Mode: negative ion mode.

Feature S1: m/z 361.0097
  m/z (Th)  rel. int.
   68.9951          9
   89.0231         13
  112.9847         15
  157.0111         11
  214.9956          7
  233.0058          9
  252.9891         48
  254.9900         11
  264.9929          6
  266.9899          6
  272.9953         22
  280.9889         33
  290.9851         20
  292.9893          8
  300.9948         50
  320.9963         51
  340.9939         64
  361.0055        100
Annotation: Likely metal adduct ion. Estimated probability 0.55. The spectrum may be mixed. tR 6.5 min. Collision energy 40.

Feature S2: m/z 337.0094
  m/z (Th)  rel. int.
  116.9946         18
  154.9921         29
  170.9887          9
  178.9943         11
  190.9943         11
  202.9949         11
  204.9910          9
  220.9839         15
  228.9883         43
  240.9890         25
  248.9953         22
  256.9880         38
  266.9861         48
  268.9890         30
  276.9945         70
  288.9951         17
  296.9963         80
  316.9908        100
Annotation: Likely metal adduct ion. Estimated probability 0.53. The spectrum may be mixed. tR 6.5 min. Collision energy 40.

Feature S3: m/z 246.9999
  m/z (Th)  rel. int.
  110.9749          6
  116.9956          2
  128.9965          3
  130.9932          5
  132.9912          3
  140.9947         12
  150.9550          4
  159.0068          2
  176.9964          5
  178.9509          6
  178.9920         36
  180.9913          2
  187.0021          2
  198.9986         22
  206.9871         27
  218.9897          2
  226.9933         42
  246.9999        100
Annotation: Ion formula probably C8H2F7O-. tR 6.5 min. Collision energy 40.

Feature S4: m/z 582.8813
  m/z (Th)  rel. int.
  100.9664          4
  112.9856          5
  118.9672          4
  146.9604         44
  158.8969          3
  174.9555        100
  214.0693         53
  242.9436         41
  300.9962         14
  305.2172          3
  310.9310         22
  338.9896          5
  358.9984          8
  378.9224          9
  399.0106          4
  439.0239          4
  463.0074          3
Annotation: Likely inorganic or metal-containing ion. Estimated probability 0.80. The spectrum may be mixed. tR 6.5 min. Collision energy 40.

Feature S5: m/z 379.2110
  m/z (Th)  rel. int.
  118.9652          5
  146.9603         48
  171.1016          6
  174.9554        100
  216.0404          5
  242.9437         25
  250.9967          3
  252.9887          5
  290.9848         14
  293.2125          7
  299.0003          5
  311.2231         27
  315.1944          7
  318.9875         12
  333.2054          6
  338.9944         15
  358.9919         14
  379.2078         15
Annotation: Ion formula probably C19H32NaO6-. This ion alone may not settle the call. Much of the strong signal is not assigned to this ion. The spectrum may be mixed. tR 6.5 min. Collision energy 40.

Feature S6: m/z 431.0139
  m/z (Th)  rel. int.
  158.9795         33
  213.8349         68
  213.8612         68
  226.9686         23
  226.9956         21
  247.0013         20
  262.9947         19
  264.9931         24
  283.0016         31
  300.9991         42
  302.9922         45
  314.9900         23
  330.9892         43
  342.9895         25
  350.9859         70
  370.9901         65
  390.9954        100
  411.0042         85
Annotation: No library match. No confident formula. Precursor loses HF to 411.0042, C2H4O2 to 370.9901. The spectrum may be mixed. tR 6.5 min. Collision energy 40.

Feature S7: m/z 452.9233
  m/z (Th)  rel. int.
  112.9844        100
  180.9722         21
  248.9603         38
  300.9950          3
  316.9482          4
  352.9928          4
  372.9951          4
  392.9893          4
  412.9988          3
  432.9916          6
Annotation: Likely inorganic or metal-containing ion. Estimated probability 0.80. tR 6.5 min. Collision energy 40.

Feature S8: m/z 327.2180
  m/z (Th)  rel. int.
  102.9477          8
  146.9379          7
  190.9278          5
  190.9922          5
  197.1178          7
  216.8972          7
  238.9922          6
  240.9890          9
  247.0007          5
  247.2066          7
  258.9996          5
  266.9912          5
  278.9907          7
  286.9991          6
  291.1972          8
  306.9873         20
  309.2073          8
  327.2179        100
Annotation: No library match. No confident formula. The spectrum may be mixed. tR 6.5 min. Collision energy 40.

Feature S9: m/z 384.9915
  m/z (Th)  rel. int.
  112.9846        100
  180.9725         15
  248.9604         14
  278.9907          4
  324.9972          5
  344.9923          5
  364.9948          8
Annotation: Likely inorganic or metal-containing ion. Estimated probability 0.80. The spectrum may be mixed. tR 6.5 min. Collision energy 40.

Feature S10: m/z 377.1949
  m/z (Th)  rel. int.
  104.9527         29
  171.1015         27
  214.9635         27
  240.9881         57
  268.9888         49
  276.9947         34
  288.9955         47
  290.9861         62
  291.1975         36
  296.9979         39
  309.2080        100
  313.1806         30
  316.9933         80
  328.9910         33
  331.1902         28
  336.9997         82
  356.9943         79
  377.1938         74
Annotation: Ion formula C19H30NaO6-; adduct and structure open. This ion alone may not settle the call. Much of the strong signal is not assigned to this ion. The spectrum may be mixed. tR 6.5 min. Collision energy 40.

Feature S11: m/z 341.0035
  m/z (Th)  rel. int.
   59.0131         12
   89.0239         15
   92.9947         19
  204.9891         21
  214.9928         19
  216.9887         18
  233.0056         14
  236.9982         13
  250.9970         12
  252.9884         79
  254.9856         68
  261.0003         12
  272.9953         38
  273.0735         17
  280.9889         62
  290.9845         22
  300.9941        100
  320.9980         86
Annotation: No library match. No confident formula. The spectrum may be mixed. tR 6.6 min. Collision energy 40.

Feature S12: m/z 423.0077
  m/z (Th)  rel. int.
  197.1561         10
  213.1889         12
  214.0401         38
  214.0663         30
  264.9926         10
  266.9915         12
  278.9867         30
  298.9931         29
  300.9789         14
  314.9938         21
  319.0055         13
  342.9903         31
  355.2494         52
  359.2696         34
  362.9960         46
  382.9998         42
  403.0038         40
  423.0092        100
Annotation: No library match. No confident formula. The spectrum may be mixed. tR 6.6 min. Collision energy 40.

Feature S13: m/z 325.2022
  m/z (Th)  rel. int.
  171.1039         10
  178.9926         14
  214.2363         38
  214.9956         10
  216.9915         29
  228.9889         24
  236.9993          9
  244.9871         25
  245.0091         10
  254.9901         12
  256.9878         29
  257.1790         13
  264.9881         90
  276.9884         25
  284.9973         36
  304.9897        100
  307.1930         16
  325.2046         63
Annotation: Ion formula C18H29O5-; adduct and structure open. This ion alone may not settle the call. Much of the strong signal is not assigned to this ion. The spectrum may be mixed. tR 6.6 min. Collision energy 40.

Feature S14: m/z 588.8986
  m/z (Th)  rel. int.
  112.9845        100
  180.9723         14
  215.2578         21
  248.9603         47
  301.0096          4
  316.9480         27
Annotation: Likely inorganic or metal-containing ion. Estimated probability 0.80. tR 6.6 min. Collision energy 40.

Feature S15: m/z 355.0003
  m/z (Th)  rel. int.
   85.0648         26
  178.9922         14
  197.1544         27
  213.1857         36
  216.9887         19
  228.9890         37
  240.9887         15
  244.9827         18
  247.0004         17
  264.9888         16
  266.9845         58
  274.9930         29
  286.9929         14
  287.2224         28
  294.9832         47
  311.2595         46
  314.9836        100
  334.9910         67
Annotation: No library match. No confident formula. Precursor loses HF to 334.9910. The spectrum may be mixed. tR 6.6 min. Collision energy 40.

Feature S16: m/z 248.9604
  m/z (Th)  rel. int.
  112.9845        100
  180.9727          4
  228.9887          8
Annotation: Likely salt cluster ion: C4O4F6Na-. Estimated probability 0.97. tR 6.6 min. Collision energy 40.

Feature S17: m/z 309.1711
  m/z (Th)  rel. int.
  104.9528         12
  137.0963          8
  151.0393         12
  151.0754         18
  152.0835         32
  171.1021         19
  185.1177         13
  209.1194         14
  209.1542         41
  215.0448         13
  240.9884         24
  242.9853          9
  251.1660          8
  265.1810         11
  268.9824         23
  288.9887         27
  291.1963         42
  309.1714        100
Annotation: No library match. No confident formula. The spectrum may be mixed. tR 6.6 min. Collision energy 40.

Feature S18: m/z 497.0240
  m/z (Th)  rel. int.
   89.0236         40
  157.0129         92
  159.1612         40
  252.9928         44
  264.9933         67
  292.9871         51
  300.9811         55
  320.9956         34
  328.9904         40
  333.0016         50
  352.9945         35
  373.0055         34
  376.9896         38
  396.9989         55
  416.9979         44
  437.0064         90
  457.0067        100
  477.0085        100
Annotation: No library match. No confident formula. The spectrum may be mixed. tR 6.6 min. Collision energy 40.

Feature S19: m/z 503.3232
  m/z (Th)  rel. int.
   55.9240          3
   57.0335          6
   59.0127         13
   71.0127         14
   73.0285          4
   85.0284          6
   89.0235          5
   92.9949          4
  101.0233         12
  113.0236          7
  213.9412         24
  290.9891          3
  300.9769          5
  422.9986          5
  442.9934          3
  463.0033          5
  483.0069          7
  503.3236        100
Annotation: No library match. No confident formula. The spectrum may be mixed. tR 6.6 min. Collision energy 40.

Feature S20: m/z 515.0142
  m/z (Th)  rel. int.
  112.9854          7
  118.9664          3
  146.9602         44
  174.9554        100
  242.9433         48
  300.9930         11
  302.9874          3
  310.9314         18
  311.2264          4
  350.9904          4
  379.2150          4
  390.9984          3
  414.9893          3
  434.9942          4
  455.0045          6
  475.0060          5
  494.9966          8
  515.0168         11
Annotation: Likely inorganic or metal-containing ion. Estimated probability 0.80. The spectrum may be mixed. tR 6.6 min. Collision energy 40.

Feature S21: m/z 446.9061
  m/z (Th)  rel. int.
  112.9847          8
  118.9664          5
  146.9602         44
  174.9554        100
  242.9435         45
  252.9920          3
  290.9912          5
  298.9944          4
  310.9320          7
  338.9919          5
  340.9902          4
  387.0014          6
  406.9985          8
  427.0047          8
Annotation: Likely inorganic or metal-containing ion. Estimated probability 0.80. The spectrum may be mixed. tR 6.6 min. Collision energy 40.

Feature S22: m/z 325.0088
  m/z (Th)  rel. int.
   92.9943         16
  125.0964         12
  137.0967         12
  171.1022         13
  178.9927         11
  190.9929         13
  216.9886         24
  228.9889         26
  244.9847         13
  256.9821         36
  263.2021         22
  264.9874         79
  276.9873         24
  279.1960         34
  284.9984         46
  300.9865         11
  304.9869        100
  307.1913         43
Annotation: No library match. No confident formula. The spectrum may be mixed. tR 6.6 min. Collision energy 40.

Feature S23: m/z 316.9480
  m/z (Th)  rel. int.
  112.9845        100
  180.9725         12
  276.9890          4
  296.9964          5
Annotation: Likely inorganic or metal-containing ion. Estimated probability 0.80. tR 6.6 min. Collision energy 40.

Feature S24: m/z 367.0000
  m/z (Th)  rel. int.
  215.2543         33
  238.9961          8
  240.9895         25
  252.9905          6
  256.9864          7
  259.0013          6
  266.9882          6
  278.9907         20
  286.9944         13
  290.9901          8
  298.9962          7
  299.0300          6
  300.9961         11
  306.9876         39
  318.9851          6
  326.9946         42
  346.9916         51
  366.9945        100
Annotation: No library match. No confident formula. Precursor loses HF to 346.9916. The spectrum may be mixed. tR 6.6 min. Collision energy 40.

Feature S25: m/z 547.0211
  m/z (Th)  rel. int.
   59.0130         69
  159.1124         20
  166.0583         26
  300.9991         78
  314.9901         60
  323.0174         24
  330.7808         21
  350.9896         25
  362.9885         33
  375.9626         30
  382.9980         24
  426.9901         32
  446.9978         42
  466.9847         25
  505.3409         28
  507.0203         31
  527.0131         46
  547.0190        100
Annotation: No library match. No confident formula. Precursor loses HF to 527.0131. The spectrum may be mixed. tR 6.6 min. Collision energy 40.

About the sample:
Source: Triticum aestivum
Mass spectrometer: Thermo Q Exactive HF-X Orbitrap
Study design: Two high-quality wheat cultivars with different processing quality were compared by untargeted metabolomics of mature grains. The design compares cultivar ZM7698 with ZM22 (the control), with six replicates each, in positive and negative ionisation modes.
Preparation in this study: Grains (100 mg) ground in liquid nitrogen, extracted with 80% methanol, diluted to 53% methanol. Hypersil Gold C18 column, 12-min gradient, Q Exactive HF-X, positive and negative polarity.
Strain: Zhengmai 7698
Method: negative polarity, C18
Extract: 80% methanol
Material: grain
Study: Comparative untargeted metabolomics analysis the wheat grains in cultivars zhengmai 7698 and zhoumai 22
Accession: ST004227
